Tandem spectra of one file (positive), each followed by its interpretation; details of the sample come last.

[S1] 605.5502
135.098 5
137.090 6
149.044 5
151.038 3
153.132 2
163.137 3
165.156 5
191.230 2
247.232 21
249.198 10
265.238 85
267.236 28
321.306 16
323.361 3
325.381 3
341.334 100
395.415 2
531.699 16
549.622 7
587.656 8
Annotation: Composition C39H73O4+; not identified further. This scan alone may not settle the call. Much of the strong signal is not assigned to this ion. tR 54.1 min.

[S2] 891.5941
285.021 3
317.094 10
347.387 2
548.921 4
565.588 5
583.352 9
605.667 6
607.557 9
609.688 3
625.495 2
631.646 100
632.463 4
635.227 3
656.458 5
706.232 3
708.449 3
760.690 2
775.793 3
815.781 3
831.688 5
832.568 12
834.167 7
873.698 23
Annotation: Best ion formula, uncertain: C47H88O13P+. This scan alone may not settle the call. Much of the strong signal is not assigned to this ion. tR 53.3 min.

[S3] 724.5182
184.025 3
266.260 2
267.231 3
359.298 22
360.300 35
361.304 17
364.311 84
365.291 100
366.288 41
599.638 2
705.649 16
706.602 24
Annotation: Best ion formula, uncertain: C41H73NO7P+. The selected precursor is its M+2 isotope peak. tR 53.2 min.

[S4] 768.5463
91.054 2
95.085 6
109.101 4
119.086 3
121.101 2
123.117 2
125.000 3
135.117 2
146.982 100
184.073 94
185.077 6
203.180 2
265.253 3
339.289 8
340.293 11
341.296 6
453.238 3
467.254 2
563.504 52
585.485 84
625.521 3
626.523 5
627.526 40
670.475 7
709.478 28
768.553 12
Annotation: Best ion formula, uncertain: C41H80NNaO8P+. Estimated probability 0.74. tR 53.9 min.
Assigned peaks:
  95.085 C7H11+
  146.982 C2H5NaO4P+
  339.289 C21H39O3+
  563.504 C36H67O4+
  626.523 C35H74NNaO4P+
  670.475 C35H70NNaO7P+ (C6H10O lost)
  709.478 C38H71NaO8P+ (C3H9N lost)
  768.553 precursor

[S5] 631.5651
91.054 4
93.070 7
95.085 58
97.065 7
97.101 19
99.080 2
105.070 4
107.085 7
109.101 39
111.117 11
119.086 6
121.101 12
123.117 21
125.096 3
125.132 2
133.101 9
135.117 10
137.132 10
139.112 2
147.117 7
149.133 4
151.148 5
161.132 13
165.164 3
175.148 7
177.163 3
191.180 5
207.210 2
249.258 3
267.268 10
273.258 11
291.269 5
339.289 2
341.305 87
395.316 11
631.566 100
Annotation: Likely formula C41H76O5 ([M+H-H2O]+, ion C41H75O4+). Estimated probability 0.91. tR 54.1 min.
Assigned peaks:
  91.054 C7H7+
  93.070 C7H9+
  95.085 C7H11+
  97.065 C6H9O+
  97.101 C7H13+
  105.070 C8H9+
  107.085 C8H11+
  109.101 C8H13+
  111.117 C8H15+
  119.086 C9H11+
  121.101 C9H13+
  123.117 C9H15+
  133.101 C10H13+
  135.117 C10H15+
  137.132 C10H17+
  147.117 C11H15+
  149.133 C11H17+
  151.148 C11H19+
  161.132 C12H17+
  175.148 C13H19+
  191.180 C14H23+
  267.268 C18H35O+
  273.258 C20H33+
  291.269 C20H35O+
  341.305 C21H41O3+
  395.316 C24H43O4+
  631.566 precursor

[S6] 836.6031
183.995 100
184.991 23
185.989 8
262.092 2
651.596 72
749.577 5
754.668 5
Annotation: Tentatively the lipid PC 40:6 (C48H84NO8P, [M+H]+). The selected precursor is its M+2 isotope peak. Estimated probability 0.53. tR 53.7 min.

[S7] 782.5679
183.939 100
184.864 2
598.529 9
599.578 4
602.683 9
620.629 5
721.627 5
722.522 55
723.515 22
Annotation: Best ion formula, uncertain: C44H81NO8P+. This scan alone may not settle the call. tR 54.3 min.

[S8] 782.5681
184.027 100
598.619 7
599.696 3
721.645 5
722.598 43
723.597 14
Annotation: Best ion formula, uncertain: C44H81NO8P+. This scan alone may not settle the call. tR 53.2 min.

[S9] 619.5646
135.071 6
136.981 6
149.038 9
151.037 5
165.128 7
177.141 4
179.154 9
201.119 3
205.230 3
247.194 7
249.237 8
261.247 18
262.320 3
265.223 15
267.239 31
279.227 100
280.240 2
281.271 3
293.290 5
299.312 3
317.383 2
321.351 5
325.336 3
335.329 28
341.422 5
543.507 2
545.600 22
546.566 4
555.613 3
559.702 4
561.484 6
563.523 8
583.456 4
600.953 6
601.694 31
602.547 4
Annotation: Composition C40H75O4+; not identified further. This scan alone may not settle the call. tR 54.3 min.

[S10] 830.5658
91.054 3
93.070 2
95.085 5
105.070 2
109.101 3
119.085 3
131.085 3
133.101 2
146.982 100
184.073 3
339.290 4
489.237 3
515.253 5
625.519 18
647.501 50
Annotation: Likely formula C46H82NO8P ([M+Na]+, ion C46H82NNaO8P+). Class: Glycerophospholipids. Estimated probability 0.75. tR 53.2 min.
Assigned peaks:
  95.085 C7H11+
  146.982 C2H5NaO4P+
  339.290 C21H39O3+
  515.253 C27H41NaO6P+

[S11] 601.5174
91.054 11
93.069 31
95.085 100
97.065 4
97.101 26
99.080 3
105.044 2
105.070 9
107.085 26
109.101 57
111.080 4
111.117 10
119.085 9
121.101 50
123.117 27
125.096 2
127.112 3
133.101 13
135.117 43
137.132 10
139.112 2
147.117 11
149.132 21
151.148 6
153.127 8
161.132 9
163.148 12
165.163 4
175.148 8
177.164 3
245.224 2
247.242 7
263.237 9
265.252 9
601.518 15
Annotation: Likely formula C39H70O5 ([M+H-H2O]+, ion C39H69O4+). Estimated probability 0.83. tR 54.3 min.
Assigned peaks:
  91.054 C7H7+
  93.069 C7H9+
  95.085 C7H11+
  97.101 C7H13+
  105.070 C8H9+
  107.085 C8H11+
  109.101 C8H13+
  111.117 C8H15+
  119.085 C9H11+
  121.101 C9H13+
  123.117 C9H15+
  133.101 C10H13+
  135.117 C10H15+
  137.132 C10H17+
  147.117 C11H15+
  149.132 C11H17+
  151.148 C11H19+
  153.127 C10H17O+
  161.132 C12H17+
  163.148 C12H19+
  175.148 C13H19+
  247.242 C18H31+
  263.237 C18H31O+
  265.252 C18H33O+
  601.518 precursor

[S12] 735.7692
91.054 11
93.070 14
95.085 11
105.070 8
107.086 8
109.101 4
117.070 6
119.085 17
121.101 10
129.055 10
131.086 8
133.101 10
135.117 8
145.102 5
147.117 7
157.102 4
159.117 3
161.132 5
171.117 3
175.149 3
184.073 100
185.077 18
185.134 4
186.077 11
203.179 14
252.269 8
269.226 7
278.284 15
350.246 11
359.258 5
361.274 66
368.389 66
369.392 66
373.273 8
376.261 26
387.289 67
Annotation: Possibly a dimer of the ion at 368.389. Low-mass fragments fit 161.132 C12H17+, 147.117 C11H15+, 135.117 C10H15+, 133.101 C10H13+, 131.086 C10H11+, 129.055 C6H9O3+, 121.101 C9H13+, 119.085 C9H11+, 117.070 C9H9+, 107.086 C8H11+, 105.070 C8H9+, 95.085 C7H11+, 93.070 C7H9+, 91.054 C7H7+. tR 54.2 min.

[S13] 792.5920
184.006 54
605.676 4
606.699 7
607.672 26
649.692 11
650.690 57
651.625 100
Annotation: Best ion formula, uncertain: C46H83NO7P+. This scan alone may not settle the call. tR 53.3 min.

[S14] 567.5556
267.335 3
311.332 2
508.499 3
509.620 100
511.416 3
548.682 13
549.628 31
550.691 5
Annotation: Reads as inorganic or metal-containing ion. Estimated probability 0.65. tR 54.2 min.

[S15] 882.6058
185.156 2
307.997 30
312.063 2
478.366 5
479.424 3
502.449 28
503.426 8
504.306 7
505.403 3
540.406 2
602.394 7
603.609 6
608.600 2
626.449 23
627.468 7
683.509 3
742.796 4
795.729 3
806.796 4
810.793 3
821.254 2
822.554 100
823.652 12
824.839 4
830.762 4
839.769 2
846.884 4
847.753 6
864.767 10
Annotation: Best ion formula, uncertain: C45H89NO13P+. Another ion of the same compound would help confirm this. tR 53.2 min.

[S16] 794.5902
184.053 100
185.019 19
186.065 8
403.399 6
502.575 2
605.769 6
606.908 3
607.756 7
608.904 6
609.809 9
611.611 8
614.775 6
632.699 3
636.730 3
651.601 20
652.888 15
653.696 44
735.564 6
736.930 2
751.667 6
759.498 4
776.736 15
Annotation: Best ion formula, uncertain: C42H85NO10P+. tR 53.1 min.

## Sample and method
Organism: Homo sapiens
Instrument: LTQ Orbitrap Velos
Method: lipidomics, positive mode
Time: 12 hours
Treatment: MERS-CoV delta35 mutant infection
Material: Calu-3 2B4 cells
Title: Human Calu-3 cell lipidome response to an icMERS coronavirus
